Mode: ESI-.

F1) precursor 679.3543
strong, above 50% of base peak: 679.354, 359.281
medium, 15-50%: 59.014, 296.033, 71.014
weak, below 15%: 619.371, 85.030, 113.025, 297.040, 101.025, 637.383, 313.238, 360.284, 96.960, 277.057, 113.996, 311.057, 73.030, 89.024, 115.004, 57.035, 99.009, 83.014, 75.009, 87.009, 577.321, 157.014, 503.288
Candidate ion formulas, none certain: C32H55O15- (83% of fragment height). Under C32H55O15-: fragment formulas: 359.281 C20H39O5-, 313.238 C18H33O4-, 311.057 C17H11O6-, 297.040 C16H9O6-, 277.057 C10H13O9-, 115.004 C4H3O4-, 113.025 C5H5O3-, 101.025 C4H5O3-, 99.009 C4H3O3-, 89.024 C3H5O3-, 87.009 C3H3O3-, 85.030 C4H5O2-, 83.014 C4H3O2-, 75.009 C2H3O3-, 73.030 C3H5O2-, 71.014 C3H3O2-, 59.014 C2H3O2-, 57.035 C3H5O-. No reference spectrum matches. Collision energy 27.5.

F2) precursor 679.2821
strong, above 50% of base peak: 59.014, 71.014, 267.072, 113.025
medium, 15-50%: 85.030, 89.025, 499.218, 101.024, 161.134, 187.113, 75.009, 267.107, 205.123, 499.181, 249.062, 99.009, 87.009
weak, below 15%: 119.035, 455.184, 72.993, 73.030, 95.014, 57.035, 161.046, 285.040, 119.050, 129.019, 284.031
Likely formula C30H48O17 ([M-H]-, ion C30H47O17-). (p = 0.81). Collision energy 27.5.
Fragment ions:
  499.181 = C23H31O12-
  285.040 = C15H9O6-
  267.072 = C9H15O9-
  249.062 = C9H13O8-
  205.123 = C13H17O2-
  187.113 = C13H15O-
  161.134 = C12H17-
  161.046 = C6H9O5-
  129.019 = C5H5O4-
  119.050 = C8H7O-
  119.035 = C4H7O4-
  113.025 = C5H5O3-
  101.024 = C4H5O3-
  99.009 = C4H3O3-
  95.014 = C5H3O2-
  89.025 = C3H5O3-
  87.009 = C3H3O3-
  85.030 = C4H5O2-
  75.009 = C2H3O3-
  73.030 = C3H5O2-
  72.993 = C2HO3-
  71.014 = C3H3O2-
  59.014 = C2H3O2-
  57.035 = C3H5O-

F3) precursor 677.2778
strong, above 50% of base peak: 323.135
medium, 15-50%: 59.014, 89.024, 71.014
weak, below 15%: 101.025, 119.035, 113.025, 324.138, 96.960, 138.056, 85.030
By mass alone: 119.035 C4H7O4-, 113.025 C5H5O3-, 101.025 C4H5O3-, 89.024 C3H5O3-, 71.014 C3H3O2-, 59.014 C2H3O2-. No confident formula. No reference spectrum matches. Collision energy 27.5.

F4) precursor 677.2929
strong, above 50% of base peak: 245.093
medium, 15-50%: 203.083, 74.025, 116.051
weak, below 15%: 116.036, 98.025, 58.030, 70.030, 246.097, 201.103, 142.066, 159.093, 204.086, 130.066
By mass alone: 116.051 C8H6N-, 116.036 C4H6NO3-, 98.025 C4H4NO2-, 74.025 C2H4NO2-, 70.030 C3H4NO-, 58.030 C2H4NO-. Candidate ion formulas, none certain: C33H45N2O13- (92% of fragment height). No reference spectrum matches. Collision energy 27.5.

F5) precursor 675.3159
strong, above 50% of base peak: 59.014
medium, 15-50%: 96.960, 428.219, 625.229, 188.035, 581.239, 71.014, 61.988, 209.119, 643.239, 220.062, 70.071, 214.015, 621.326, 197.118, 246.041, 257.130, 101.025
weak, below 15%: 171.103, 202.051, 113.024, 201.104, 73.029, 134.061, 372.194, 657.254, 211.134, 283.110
By mass alone: 171.103 C9H15O3-, 113.024 C5H5O3-, 101.025 C4H5O3-, 73.029 C3H5O2-, 71.014 C3H3O2-, 59.014 C2H3O2-. No confident formula. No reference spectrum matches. Collision energy 27.5.

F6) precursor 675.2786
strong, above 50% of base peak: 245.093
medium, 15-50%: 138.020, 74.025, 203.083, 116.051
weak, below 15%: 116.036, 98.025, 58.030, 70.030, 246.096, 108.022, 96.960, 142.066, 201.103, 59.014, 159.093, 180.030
Tentative composition C33H43N2O13-. (p = 0.63). Collision energy 27.5.
Fragment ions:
  245.093 = C13H13N2O3-
  203.083 = C11H11N2O2-
  138.020 = C6H4NO3-
  116.051 = C8H6N-
  116.036 = C4H6NO3-
  98.025 = C4H4NO2-
  74.025 = C2H4NO2-
  70.030 = C3H4NO-
  58.030 = C2H4NO-

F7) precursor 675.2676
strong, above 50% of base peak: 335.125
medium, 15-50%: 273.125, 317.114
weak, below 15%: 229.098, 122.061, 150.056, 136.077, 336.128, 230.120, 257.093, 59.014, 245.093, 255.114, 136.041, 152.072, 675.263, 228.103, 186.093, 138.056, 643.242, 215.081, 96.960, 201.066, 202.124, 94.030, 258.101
By mass alone: 136.077 C8H10NO-, 122.061 C7H8NO-, 59.014 C2H3O2-. Candidate ion formulas, none certain: C35H39N4O10- (93% of fragment height). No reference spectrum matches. Collision energy 27.5.

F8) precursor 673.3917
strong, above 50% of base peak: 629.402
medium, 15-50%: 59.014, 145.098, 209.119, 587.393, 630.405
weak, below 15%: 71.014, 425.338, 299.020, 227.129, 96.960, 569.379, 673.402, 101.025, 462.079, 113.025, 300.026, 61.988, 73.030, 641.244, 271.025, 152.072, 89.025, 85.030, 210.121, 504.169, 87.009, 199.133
Mass differences fit CO2 to 629.402, C3H2O3 to 587.393. By mass alone: 145.098 C6H13N2O2-, 101.025 C4H5O3-, 71.014 C3H3O2-, 59.014 C2H3O2-. Candidate ion formulas, none certain: C33H57N2O12- (76% of fragment height). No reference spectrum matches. Collision energy 27.5.

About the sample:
Source given for the study: Amorpha fruticosa
Instrument: Q Exactive
Project: Reference metabolome of Amorpha fruticosa, several tissues, redundant spectra removed
